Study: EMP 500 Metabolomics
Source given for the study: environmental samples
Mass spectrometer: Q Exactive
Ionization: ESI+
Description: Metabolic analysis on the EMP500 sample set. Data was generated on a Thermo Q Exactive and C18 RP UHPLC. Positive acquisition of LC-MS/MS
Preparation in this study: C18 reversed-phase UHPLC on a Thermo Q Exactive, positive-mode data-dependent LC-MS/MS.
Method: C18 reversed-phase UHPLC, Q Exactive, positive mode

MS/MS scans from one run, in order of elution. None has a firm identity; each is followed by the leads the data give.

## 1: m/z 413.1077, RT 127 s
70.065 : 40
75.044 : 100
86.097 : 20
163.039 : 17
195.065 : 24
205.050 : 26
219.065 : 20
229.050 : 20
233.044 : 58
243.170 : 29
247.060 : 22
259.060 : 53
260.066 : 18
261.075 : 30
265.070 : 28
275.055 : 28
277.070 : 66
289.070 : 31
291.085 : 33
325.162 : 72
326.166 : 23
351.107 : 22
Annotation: Neutral losses: C6H12O6 to 233.044. Fragments with one fitting formula: 86.097 C5H12N+, 75.044 C3H7O2+, 70.065 C4H8N+. Often a marker: 86.097 (leucine or isoleucine immonium), 70.065 (proline immonium); isomers are possible.

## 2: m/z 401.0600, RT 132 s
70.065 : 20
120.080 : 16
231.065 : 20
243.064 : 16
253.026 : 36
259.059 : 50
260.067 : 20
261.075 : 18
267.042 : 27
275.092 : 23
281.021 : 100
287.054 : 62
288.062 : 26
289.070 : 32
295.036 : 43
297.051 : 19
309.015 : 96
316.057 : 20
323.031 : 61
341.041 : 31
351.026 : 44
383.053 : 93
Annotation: Likely metal adduct ion.

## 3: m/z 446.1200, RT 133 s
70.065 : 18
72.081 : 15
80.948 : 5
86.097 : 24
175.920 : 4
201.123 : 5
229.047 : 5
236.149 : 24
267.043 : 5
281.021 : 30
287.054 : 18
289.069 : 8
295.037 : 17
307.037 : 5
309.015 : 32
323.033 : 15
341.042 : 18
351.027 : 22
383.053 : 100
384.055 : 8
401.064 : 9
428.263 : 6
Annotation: Fragments with one fitting formula: 86.097 C5H12N+, 72.081 C4H10N+, 70.065 C4H8N+. Often a marker: 86.097 (leucine or isoleucine immonium), 70.065 (proline immonium); isomers are possible.

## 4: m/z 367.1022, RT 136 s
146.060 : 15
229.050 : 10 <C13H9O4+ loss of C4H10O5>
231.065 : 5 <C13H11O4+ loss of C4H8O5>
241.049 : 7 <C14H9O4+ loss of C3H10O5>
247.060 : 28 <C13H11O5+ loss of C4H8O4>
257.044 : 4 <C14H9O5+ loss of C3H10O4>
259.060 : 19 <C14H11O5+ loss of C3H8O4>
261.076 : 5 <C14H13O5+ loss of C3H6O4>
271.060 : 4 <C15H11O5+ loss of C2H8O4>
275.055 : 27 <C14H11O6+ loss of C3H8O3>
277.070 : 10 <C14H13O6+ loss of C3H6O3>
289.070 : 26 <C15H13O6+ loss of C2H6O3>
307.080 : 100 <C15H15O7+ loss of C2H4O2>
308.084 : 9
321.097 : 5 <C16H17O7+ loss of CH2O2>
367.103 : 14 <C17H19O9+ (precursor)>
Annotation: Likely formula C17H18O9 ([M+H]+, ion C17H19O9+).

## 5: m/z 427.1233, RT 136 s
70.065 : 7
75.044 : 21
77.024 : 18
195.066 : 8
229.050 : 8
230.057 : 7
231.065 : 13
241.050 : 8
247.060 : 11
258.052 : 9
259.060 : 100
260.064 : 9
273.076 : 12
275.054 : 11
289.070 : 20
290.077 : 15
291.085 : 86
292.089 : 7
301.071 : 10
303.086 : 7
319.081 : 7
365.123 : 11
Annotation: Neutral losses: C6H12O6 to 247.060. Fragments with one fitting formula: 77.024 C2H5O3+, 75.044 C3H7O2+, 70.065 C4H8N+. Ranked ion formulas (unconfirmed): C20H19N4O7+ (score 0.27, explains 97%).

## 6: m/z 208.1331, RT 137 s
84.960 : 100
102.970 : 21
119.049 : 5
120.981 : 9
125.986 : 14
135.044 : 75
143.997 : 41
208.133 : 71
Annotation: The ion is C12H18NO2+. Much of the strong signal is not assigned to this ion.

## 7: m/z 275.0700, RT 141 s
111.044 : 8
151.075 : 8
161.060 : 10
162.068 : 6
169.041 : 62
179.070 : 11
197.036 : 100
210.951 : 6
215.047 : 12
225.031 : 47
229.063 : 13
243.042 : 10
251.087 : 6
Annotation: Likely metal adduct ion.

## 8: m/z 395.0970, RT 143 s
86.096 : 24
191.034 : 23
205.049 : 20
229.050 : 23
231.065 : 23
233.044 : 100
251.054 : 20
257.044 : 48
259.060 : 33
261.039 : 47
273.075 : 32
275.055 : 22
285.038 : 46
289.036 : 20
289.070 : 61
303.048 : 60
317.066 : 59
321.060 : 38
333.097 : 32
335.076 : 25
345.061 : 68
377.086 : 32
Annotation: Neutral losses: H2O to 377.086, C2H4O2 to 335.076, C6H10O5 to 233.044. Fragments with one fitting formula: 86.096 C5H12N+. Often a marker: 86.096 (leucine or isoleucine immonium); isomers are possible. Ranked ion formulas (unconfirmed): C19H15N4O6+ (score 0.32, explains 100%).

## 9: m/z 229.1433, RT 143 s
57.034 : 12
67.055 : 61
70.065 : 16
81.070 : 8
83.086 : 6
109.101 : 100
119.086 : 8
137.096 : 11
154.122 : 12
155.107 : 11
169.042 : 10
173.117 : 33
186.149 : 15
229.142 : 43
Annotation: Fragments with one fitting formula: 155.107 C9H15O2+, 137.096 C9H13O+, 109.101 C8H13+, 83.086 C6H11+, 81.070 C6H9+, 70.065 C4H8N+, 67.055 C5H7+, 57.034 C3H5O+. Often a marker: 70.065 (proline immonium); isomers are possible.

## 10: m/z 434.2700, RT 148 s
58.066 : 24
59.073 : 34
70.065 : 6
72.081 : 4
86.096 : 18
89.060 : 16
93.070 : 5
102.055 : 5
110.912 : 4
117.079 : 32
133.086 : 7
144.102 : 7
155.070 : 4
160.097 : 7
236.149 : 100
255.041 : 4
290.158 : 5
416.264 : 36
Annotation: Fragments with one fitting formula: 160.097 C7H14NO3+, 144.102 C7H14NO2+, 89.060 C4H9O2+, 86.096 C5H12N+, 70.065 C4H8N+, 58.066 C3H8N+. Often a marker: 89.060 (polyethylene glycol unit), 86.096 (leucine or isoleucine immonium); isomers are possible.

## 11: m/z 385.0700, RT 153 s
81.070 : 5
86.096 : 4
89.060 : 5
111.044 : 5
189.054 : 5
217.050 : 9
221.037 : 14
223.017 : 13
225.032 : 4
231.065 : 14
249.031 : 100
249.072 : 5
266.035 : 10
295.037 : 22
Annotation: Neutral losses: C6H10O5 to 223.017. Ranked ion formulas (unconfirmed): C15H17N2O8S+ (score 0.34, explains 100%).

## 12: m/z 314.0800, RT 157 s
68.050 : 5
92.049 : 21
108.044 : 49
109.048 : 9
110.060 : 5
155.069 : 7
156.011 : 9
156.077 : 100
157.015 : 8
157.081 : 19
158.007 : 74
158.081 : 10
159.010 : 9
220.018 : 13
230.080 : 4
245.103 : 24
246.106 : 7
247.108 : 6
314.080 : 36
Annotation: Ranked ion formulas (unconfirmed): C12H16N3O5S+ (score 0.57, explains 78%). Top candidate: [M+H]+ of C12H15N3O5S. Under C12H16N3O5S+: main product ions: 220.018 C9H6N3O2S+, 158.081 C7H12NO3+, 156.077 C6H10N3O2+, 156.011 C6H6NO2S+, 110.060 C6H8NO+, 108.044 C6H6NO+, 92.049 C6H6N+, 68.050 C4H6N+.

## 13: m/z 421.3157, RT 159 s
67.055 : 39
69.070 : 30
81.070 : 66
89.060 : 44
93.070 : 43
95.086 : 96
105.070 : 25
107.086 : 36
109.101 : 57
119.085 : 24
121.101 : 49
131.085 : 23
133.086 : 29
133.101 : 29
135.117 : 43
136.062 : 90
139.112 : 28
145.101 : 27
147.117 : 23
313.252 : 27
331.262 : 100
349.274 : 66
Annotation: Fragments with one fitting formula: 147.117 C11H15+, 145.101 C11H13+, 139.112 C9H15O+, 135.117 C10H15+, 133.101 C10H13+, 133.086 C6H13O3+, 131.085 C10H11+, 121.101 C9H13+, 119.085 C9H11+, 109.101 C8H13+, 107.086 C8H11+, 105.070 C8H9+, 95.086 C7H11+, 93.070 C7H9+, 89.060 C4H9O2+, 81.070 C6H9+, 69.070 C5H9+, 67.055 C5H7+. Often a marker: 133.086 (polyethylene glycol unit), 89.060 (polyethylene glycol unit); isomers are possible.

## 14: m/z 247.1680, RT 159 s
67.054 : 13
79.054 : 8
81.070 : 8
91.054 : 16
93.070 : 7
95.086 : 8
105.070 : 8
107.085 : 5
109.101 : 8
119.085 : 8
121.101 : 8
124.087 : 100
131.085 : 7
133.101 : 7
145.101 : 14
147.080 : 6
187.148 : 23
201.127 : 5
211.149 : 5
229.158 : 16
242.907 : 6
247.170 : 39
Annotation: The ion is C16H23O2+.

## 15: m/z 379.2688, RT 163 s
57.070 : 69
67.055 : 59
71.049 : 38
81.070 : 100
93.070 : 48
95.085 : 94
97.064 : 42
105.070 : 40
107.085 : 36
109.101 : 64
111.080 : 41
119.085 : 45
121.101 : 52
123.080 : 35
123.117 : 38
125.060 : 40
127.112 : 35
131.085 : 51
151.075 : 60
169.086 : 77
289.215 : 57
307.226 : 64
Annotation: Ranked ion formulas (unconfirmed): C19H39O7+ (score 0.62, explains 100%); C20H35N4O3+ (score 0.38, explains 100%). Top candidate: [M+H]+ of C19H38O7. Under C19H39O7+: main product ions: 307.226 C19H31O3+, 289.215 C19H29O2+, 169.086 C9H13O3+, 151.075 C9H11O2+, 131.085 C10H11+, 127.112 C8H15O+, 125.060 C7H9O2+, 123.117 C9H15+, 123.080 C8H11O+, 121.101 C9H13+, 119.085 C9H11+, 111.080 C7H11O+, 109.101 C8H13+, 107.085 C8H11+, 105.070 C8H9+, 97.064 C6H9O+, 95.085 C7H11+, 93.070 C7H9+, 81.070 C6H9+, 71.049 C4H7O+, 67.055 C5H7+, 57.070 C4H9+.
